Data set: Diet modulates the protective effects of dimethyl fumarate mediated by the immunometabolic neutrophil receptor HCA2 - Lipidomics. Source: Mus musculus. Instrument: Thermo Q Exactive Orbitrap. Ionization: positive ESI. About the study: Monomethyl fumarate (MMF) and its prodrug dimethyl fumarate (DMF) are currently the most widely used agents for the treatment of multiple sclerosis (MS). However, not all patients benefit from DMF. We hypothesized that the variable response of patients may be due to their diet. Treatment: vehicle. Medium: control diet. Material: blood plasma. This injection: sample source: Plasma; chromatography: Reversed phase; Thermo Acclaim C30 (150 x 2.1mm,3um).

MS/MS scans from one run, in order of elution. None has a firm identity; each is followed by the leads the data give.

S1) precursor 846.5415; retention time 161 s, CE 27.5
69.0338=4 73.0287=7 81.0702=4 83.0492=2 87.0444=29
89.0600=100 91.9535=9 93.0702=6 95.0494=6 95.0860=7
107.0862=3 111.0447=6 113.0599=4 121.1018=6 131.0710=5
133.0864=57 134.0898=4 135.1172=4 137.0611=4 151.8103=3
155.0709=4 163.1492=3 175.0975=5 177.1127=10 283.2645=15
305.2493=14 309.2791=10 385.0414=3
Small ions: 121.1018 C9H13+, 95.0860 C7H11+, 93.0702 C7H9+, 89.0600 C4H9O2+, 87.0444 C4H7O2+, 73.0287 C3H5O2+.

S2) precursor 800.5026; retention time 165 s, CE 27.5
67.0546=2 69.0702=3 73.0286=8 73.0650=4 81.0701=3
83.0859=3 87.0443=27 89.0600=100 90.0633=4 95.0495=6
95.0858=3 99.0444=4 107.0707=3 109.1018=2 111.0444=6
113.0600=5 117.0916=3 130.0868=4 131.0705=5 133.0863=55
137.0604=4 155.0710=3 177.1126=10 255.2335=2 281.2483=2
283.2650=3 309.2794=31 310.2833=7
Small ions: 89.0600 C4H9O2+, 87.0443 C4H7O2+, 73.0286 C3H5O2+. The spectrum may be mixed.

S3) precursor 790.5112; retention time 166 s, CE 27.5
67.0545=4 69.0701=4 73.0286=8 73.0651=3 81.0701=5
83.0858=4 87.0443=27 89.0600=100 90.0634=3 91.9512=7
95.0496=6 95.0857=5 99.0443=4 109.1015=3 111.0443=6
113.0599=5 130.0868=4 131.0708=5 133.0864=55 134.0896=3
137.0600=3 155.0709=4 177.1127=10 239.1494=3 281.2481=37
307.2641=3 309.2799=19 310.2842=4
Small ions: 95.0857 C7H11+, 89.0600 C4H9O2+, 87.0443 C4H7O2+, 81.0701 C6H9+, 73.0286 C3H5O2+. The spectrum may be mixed.

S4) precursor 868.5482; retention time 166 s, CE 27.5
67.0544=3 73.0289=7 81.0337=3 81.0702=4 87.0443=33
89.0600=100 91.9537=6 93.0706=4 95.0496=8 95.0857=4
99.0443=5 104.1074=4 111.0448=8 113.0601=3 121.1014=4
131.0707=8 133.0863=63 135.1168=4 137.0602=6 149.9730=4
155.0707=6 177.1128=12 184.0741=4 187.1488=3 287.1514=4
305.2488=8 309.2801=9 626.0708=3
Small ions: 89.0600 C4H9O2+, 87.0443 C4H7O2+, 73.0289 C3H5O2+.

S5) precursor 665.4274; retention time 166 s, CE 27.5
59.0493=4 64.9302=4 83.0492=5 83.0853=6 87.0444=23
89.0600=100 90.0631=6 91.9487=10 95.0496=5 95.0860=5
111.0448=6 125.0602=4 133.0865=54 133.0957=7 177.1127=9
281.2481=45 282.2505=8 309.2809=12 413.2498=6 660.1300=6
Small ions: 89.0600 C4H9O2+, 87.0444 C4H7O2+, 83.0853 C6H11+. Formula candidates: C37H61O10+, score 0.20. The spectrum may be mixed.

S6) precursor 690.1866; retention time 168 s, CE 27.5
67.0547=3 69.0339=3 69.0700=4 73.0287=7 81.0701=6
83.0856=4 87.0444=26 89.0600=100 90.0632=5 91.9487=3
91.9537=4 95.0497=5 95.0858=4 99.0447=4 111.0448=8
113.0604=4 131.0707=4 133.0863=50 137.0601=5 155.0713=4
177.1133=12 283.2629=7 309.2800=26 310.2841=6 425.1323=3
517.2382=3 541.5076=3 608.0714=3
Small ions: 89.0600 C4H9O2+, 87.0444 C4H7O2+, 81.0701 C6H9+, 73.0287 C3H5O2+. The spectrum may be mixed.

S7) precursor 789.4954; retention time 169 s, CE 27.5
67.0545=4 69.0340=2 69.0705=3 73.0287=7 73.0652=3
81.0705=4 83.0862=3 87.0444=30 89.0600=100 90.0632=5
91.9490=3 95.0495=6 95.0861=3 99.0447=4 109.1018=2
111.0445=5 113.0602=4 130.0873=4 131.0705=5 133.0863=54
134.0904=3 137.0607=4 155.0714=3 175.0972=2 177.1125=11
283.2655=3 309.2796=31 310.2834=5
Small ions: 89.0600 C4H9O2+, 87.0444 C4H7O2+, 73.0287 C3H5O2+. The spectrum may be mixed.

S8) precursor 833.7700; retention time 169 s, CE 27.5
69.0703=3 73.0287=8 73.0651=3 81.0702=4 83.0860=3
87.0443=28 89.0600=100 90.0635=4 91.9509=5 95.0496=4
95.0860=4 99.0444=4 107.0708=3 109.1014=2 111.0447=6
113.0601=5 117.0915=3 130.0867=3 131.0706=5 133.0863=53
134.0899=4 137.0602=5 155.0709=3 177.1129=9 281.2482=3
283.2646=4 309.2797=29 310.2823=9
Small ions: 89.0600 C4H9O2+, 87.0443 C4H7O2+, 73.0287 C3H5O2+. The spectrum may be mixed.
